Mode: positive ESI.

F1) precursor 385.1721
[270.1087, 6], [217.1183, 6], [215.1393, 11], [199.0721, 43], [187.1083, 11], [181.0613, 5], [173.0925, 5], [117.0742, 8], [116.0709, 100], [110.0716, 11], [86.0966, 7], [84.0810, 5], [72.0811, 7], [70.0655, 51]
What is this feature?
C16H25N4O7+; most likely C16H24N4O7 as [M+H]+. No structure assigned. Observed at 0.6 min.
Peak assignments: m/z 70.0655 C4H8N+; m/z 72.0811 C4H10N+; m/z 84.0810 C5H10N+; m/z 86.0966 C5H12N+; m/z 110.0716 C5H8N3+; m/z 116.0709 C5H10NO2+; m/z 173.0925 C7H13N2O3+; m/z 181.0613 C8H9N2O3+; m/z 187.1083 C8H15N2O3+; m/z 199.0721 C8H11N2O4+; m/z 215.1393 C10H19N2O3+; m/z 217.1183 C9H17N2O4+; m/z 270.1087 C11H16N3O5+

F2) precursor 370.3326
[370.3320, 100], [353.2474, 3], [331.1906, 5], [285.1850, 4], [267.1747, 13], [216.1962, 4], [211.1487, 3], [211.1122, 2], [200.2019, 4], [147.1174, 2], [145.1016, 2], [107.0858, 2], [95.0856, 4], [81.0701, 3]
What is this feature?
Best ion formula, uncertain: C22H44NO3+. This spectrum alone may not be enough to confirm it. Observed at 3.2 min.

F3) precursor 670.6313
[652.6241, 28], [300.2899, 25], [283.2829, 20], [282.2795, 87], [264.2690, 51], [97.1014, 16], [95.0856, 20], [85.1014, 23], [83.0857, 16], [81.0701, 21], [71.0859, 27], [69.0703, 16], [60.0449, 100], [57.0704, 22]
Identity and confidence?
Fragments with one fitting formula: 97.1014 C7H13+, 95.0856 C7H11+, 85.1014 C6H13+, 83.0857 C6H11+, 81.0701 C6H9+, 71.0859 C5H11+, 69.0703 C5H9+, 60.0449 C2H6NO+, 57.0704 C4H9+. No formula scored well. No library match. Observed at 5.8 min.

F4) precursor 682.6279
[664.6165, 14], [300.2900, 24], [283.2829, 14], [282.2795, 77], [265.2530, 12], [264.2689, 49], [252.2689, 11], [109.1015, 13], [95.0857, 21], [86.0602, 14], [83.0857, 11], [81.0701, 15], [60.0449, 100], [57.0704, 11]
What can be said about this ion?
Neutral losses: H2O to 664.6165. Fragments with one fitting formula: 109.1015 C8H13+, 95.0857 C7H11+, 86.0602 C4H8NO+, 83.0857 C6H11+, 81.0701 C6H9+, 60.0449 C2H6NO+, 57.0704 C4H9+. Tentative formulas, best first: C42H85NO3P+ 0.10. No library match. Observed at 6.5 min.

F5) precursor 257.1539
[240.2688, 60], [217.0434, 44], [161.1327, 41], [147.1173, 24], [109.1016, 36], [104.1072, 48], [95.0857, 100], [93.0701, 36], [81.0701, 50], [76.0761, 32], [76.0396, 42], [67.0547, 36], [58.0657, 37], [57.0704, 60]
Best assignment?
Fragments with one fitting formula: 161.1327 C12H17+, 147.1173 C11H15+, 109.1016 C8H13+, 104.1072 C5H14NO+, 95.0857 C7H11+, 93.0701 C7H9+, 81.0701 C6H9+, 76.0761 C3H10NO+, 67.0547 C5H7+, 58.0657 C3H8N+, 57.0704 C4H9+. Often a marker: 104.1072 (choline); isomers are possible. No formula scored well. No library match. Observed at 5.0 min.

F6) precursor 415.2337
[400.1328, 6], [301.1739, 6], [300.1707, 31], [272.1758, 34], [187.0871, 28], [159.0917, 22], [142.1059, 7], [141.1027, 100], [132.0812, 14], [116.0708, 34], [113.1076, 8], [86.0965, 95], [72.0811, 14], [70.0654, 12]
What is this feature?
Tentatively CC(C)CC(N)C(=O)NC(Cc1c[nH]c2ccccc12)C(=O)N1CCCC1C(=O)O or a related isomer (C22H30N4O4, [M+H]+). Likely class: Carboxylic acids and derivatives. Observed at 2.6 min.
Peak assignments: m/z 70.0654 C4H8N+; m/z 72.0811 C4H10N+; m/z 86.0965 C5H12N+; m/z 113.1076 C6H13N2+; m/z 116.0708 C5H10NO2+; m/z 132.0812 C9H10N+; m/z 141.1027 C7H13N2O+; m/z 159.0917 C10H11N2+; m/z 187.0871 C11H11N2O+; m/z 272.1758 C16H22N3O+; m/z 300.1707 C17H22N3O2+
Ranked candidates for C22H30N4O4 [M+H]+: CC(C)CC(N)C(=O)NC(Cc1c[nH]c2ccccc12)C(=O)N1CCCC1C(=O)O, p=0.35; CCC(C)C(N)C(=O)NC(Cc1c[nH]c2ccccc12)C(=O)N1CCCC1C(=O)O, p=0.06; CCC(C)C(NC(=O)C(N)Cc1c[nH]c2ccccc12)C(=O)N1CCCC1C(=O)O, p=0.03; none of these, p=0.56

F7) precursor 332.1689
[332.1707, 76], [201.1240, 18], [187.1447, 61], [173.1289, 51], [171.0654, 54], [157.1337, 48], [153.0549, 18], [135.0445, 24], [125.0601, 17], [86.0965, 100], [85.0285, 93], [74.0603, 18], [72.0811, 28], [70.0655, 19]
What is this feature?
A weak lead: CAR 8:2;O3, C15H25NO7, [M+H]+. Observed at 0.5 min.
Peak assignments: m/z 70.0655 C4H8N+; m/z 72.0811 C4H10N+; m/z 74.0603 C3H8NO+; m/z 85.0285 C4H5O2+; m/z 86.0965 C5H12N+; m/z 125.0601 C7H9O2+; m/z 135.0445 C8H7O2+; m/z 153.0549 C8H9O3+; m/z 171.0654 C8H11O4+; m/z 332.1707 C15H26NO7+ (precursor)

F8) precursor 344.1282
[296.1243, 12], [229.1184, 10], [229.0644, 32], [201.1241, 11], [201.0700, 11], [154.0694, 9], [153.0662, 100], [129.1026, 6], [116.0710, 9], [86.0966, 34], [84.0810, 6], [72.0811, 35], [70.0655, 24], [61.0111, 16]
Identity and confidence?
Neutral losses: CH4S to 296.1243. Fragments with one fitting formula: 153.0662 C7H9N2O2+, 129.1026 C6H13N2O+, 116.0710 C5H10NO2+, 86.0966 C5H12N+, 84.0810 C5H10N+, 72.0811 C4H10N+, 70.0655 C4H8N+. Often a marker: 86.0966 (leucine or isoleucine immonium), 70.0655 (proline immonium); isomers are possible. Tentative formulas, best first: C14H22N3O5S+ 0.45. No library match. Observed at 1.4 min.

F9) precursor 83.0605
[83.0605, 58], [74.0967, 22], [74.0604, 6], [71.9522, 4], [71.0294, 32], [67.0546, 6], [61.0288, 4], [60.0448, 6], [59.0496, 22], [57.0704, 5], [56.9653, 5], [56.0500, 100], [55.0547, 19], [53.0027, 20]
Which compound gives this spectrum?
C4H7N2+; most likely C4H6N2 as [M+H]+. No structure assigned. Observed at 8.9 min.

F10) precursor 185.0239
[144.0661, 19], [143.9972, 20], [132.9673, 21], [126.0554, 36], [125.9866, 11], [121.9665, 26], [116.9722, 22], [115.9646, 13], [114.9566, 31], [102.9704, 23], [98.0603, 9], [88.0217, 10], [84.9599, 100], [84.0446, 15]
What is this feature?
Reads as calcium adduct ion (CaC5H9N2O3+). Observed at 4.6 min.

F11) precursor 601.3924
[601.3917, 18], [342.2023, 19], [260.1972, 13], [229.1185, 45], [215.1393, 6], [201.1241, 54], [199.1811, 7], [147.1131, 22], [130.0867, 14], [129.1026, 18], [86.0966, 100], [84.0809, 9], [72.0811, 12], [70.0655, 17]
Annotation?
Tentatively CC(C)CC(N)C(=O)NC(CC(C)C)C(=O)NC(CC(=O)O)C(=O)NC(CC(C)C)C(=O)NC(CCCCN)C(=O)O or a related isomer (C28H52N6O8, [M+H]+). Observed at 2.3 min.
Peak assignments: m/z 70.0655 C4H8N+; m/z 72.0811 C4H10N+; m/z 84.0809 C5H10N+; m/z 86.0966 C5H12N+; m/z 129.1026 C6H13N2O+; m/z 130.0867 C6H12NO2+; m/z 147.1131 C6H15N2O2+; m/z 199.1811 C11H23N2O+; m/z 201.1241 C9H17N2O3+; m/z 215.1393 C10H19N2O3+; m/z 229.1185 C10H17N2O4+; m/z 260.1972 C12H26N3O3+; m/z 342.2023 C16H28N3O5+; m/z 601.3917 C28H53N6O8+ (precursor)

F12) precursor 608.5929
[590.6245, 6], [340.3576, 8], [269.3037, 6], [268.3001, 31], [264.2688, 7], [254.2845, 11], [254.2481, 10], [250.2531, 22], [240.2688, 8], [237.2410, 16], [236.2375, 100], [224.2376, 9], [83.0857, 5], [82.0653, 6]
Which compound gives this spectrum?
Fragments with one fitting formula: 83.0857 C6H11+, 82.0653 C5H8N+. No formula scored well. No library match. Observed at 6.1 min.

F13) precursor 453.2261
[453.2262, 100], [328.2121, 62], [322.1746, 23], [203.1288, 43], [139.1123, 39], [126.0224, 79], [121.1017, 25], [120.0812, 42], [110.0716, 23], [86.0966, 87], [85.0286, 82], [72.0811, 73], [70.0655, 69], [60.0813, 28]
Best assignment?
C19H37N2O8S+; most likely C19H36N2O8S as [M+H]+. No structure assigned. Observed at 2.2 min.
Peak assignments: m/z 60.0813 C3H10N+; m/z 70.0655 C4H8N+; m/z 72.0811 C4H10N+; m/z 85.0286 C4H5O2+; m/z 86.0966 C5H12N+; m/z 120.0812 C8H10N+; m/z 121.1017 C9H13+; m/z 126.0224 C2H8NO3S+; m/z 139.1123 C9H15O+; m/z 203.1288 C10H19O4+; m/z 328.2121 C17H30NO5+; m/z 453.2262 C19H37N2O8S+ (precursor)
Ranked candidates for C19H36N2O8S [M+H]+: C[N+](C)(C)CC(CC(=O)[O-])OC(=O)CCCCCCCCC(=O)NCCS(=O)(=O)O (in silico), p=0.22; none of these, p=0.78

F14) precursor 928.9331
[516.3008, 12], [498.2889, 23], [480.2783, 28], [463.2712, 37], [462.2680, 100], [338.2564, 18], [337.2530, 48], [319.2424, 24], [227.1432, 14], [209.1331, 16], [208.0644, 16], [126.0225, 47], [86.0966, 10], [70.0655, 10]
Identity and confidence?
Fragments with one fitting formula: 86.0966 C5H12N+, 70.0655 C4H8N+. No formula scored well. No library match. Observed at 3.0 min.

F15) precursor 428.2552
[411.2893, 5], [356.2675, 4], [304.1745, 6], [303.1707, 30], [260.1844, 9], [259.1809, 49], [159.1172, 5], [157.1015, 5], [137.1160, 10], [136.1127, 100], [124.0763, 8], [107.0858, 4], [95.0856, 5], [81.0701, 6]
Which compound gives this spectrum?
Fragments with one fitting formula: 159.1172 C12H15+, 136.1127 C9H14N+, 124.0763 C7H10NO+, 95.0856 C7H11+, 81.0701 C6H9+. Tentative formulas, best first: C24H34N3O4+ 0.30. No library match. Observed at 3.9 min.

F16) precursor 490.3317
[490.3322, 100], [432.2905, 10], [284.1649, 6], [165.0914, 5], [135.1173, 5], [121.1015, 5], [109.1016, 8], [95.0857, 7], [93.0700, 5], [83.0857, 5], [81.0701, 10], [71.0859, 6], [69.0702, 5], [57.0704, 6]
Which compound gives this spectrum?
Tentative formulas, best first: C32H44NO3+ 0.82. If C32H44NO3+: fragment formulas: 432.2905 C29H38NO2+, 284.1649 C18H22NO2+, 165.0914 C10H13O2+, 135.1173 C10H15+, 121.1015 C9H13+, 109.1016 C8H13+, 95.0857 C7H11+, 93.0700 C7H9+, 83.0857 C6H11+, 81.0701 C6H9+, 71.0859 C5H11+, 69.0702 C5H9+, 57.0704 C4H9+. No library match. Observed at 5.7 min.

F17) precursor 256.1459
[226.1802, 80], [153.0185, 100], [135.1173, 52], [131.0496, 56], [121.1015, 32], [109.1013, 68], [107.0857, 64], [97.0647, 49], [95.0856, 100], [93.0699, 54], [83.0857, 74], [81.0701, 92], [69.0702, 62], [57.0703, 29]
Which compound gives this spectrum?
Fragments with one fitting formula: 135.1173 C10H15+, 121.1015 C9H13+, 109.1013 C8H13+, 107.0857 C8H11+, 97.0647 C6H9O+, 95.0856 C7H11+, 93.0699 C7H9+, 83.0857 C6H11+, 81.0701 C6H9+, 69.0702 C5H9+, 57.0703 C4H9+. No formula scored well. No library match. Observed at 4.4 min.

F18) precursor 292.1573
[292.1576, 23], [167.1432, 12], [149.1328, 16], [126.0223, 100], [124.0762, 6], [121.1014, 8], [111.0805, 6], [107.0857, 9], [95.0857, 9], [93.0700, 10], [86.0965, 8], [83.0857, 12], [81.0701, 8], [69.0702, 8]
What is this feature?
A weak lead: FA 11:1 amide of taurine, C13H25NO4S, [M+H]+. Observed at 2.4 min.
Peak assignments: m/z 69.0702 C5H9+; m/z 81.0701 C6H9+; m/z 83.0857 C6H11+; m/z 86.0965 C5H12N+; m/z 93.0700 C7H9+; m/z 95.0857 C7H11+; m/z 107.0857 C8H11+; m/z 111.0805 C7H11O+; m/z 121.1014 C9H13+; m/z 124.0762 C7H10NO+; m/z 126.0223 C2H8NO3S+; m/z 149.1328 C11H17+; m/z 167.1432 C11H19O+; m/z 292.1576 C13H26NO4S+ (precursor)

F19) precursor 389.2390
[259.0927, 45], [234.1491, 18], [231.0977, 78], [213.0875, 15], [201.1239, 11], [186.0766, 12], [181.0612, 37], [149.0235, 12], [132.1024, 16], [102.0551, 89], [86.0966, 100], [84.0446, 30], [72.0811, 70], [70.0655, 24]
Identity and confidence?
C17H33N4O6+; most likely C17H32N4O6 as [M+H]+. No structure assigned. Likely class: Polypeptides. This scan alone may not settle the call. Observed at 1.8 min.
Peak assignments: m/z 70.0655 C4H8N+; m/z 72.0811 C4H10N+; m/z 84.0446 C4H6NO+; m/z 86.0966 C5H12N+; m/z 102.0551 C4H8NO2+; m/z 132.1024 C6H14NO2+; m/z 149.0235 C8H5O3+; m/z 181.0612 C8H9N2O3+; m/z 186.0766 C8H12NO4+; m/z 201.1239 C9H17N2O3+; m/z 213.0875 C9H13N2O4+; m/z 231.0977 C9H15N2O5+; m/z 234.1491 C14H20NO2+; m/z 259.0927 C10H15N2O6+

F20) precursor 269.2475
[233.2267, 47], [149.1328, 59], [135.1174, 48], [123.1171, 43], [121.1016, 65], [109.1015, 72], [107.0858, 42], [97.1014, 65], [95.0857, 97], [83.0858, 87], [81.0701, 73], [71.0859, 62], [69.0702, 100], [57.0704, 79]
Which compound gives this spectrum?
Neutral losses: 2 H2O to 233.2267. Fragments with one fitting formula: 123.1171 C9H15+, 109.1015 C8H13+, 97.1014 C7H13+, 95.0857 C7H11+, 83.0858 C6H11+, 81.0701 C6H9+, 71.0859 C5H11+, 69.0702 C5H9+, 57.0704 C4H9+. No formula scored well. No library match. Observed at 5.3 min.

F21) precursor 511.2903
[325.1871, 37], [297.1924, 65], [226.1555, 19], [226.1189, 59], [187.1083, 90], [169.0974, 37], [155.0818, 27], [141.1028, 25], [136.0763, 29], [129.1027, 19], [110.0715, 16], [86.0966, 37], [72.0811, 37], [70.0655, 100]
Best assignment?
Fragments with one fitting formula: 169.0974 C8H13N2O2+, 155.0818 C7H11N2O2+, 141.1028 C7H13N2O+, 136.0763 C8H10NO+, 129.1027 C6H13N2O+, 110.0715 C5H8N3+, 86.0966 C5H12N+, 72.0811 C4H10N+, 70.0655 C4H8N+. Often a marker: 136.0763 (tyrosine immonium), 110.0715 (histidine immonium), 70.0655 (proline immonium); isomers are possible. No formula scored well. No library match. Observed at 1.6 min.

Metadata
Species: Mus musculus
Acquired on: Q-Exactive
Genotype: Apoe knockout
Material: feces
Dataset: ApoEKO IHC mousegut
Repository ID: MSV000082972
